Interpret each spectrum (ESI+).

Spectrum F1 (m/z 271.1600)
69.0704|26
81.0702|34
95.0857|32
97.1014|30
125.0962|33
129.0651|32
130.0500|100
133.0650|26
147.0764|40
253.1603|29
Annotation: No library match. Formula: undetermined. Small ions: 69.0704 C5H9+. Eluted at 8.9 min.

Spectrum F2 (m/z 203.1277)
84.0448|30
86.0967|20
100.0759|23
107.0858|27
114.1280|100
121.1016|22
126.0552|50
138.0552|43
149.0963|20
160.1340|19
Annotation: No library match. Formula: undetermined. Losses from the precursor: 3 H2O to 149.0963. Small ions: 86.0967 C5H12N+. Eluted at 8.9 min.

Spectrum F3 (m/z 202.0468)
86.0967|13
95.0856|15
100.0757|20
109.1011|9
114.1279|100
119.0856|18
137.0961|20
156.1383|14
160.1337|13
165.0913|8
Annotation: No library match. Formula: undetermined. Eluted at 8.8 min.

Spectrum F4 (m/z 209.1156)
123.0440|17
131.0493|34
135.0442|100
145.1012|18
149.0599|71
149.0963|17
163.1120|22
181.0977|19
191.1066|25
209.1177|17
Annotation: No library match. Formula: undetermined. Small ions: 163.1120 C11H15O+, 149.0963 C10H13O+, 145.1012 C11H13+. Eluted at 8.8 min.

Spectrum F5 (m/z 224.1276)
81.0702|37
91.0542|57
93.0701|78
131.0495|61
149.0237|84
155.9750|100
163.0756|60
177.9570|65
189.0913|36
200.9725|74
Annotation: Ion formula probably C12H18NO3+. Eluted at 8.8 min.
Annotated peaks: 81.0702: C6H9+ (C6H9NO3 lost); 91.0542: C7H7+ (C5H11NO3 lost); 93.0701: C7H9+ (C5H9NO3 lost); 131.0495: C9H7O+ (C3H11NO2 lost); 163.0756: C10H11O2+ (C2H7NO lost); 189.0913: C12H13O2+ (H2O + NH3 lost)

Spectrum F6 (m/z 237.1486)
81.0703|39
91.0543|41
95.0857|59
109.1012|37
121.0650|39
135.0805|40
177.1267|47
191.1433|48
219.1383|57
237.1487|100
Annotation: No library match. Formula: undetermined. Losses from the precursor: H2O to 219.1383, CH2O2 to 191.1433, C2H4O2 to 177.1267. Small ions: 121.0650 C8H9O+, 109.1012 C8H13+, 95.0857 C7H11+, 91.0543 C7H7+, 81.0703 C6H9+. Eluted at 8.9 min.

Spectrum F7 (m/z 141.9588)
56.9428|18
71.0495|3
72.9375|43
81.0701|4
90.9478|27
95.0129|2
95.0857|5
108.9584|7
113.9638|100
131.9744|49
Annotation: Likely inorganic or metal-containing ion. Eluted at 8.9 min.

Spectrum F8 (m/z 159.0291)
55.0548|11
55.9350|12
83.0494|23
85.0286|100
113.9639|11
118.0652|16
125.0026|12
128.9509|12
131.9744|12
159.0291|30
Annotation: Ion formula probably C6H7O5+. May be an in-source fragment. Eluted at 8.8 min.
Annotated peaks: 85.0286: C4H5O2+ (C2H2O3 lost); 159.0291: precursor

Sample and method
Organism or sample type: Homo sapiens
MS platform: Q Exactive
Study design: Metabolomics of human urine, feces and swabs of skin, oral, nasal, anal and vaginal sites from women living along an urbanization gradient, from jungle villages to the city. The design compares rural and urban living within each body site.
Clinical group: healthy
Method: C18 positive ESI, Q Exactive
Material: urine
Extract: methanol
Project: Amerindians UrbanizationGradient
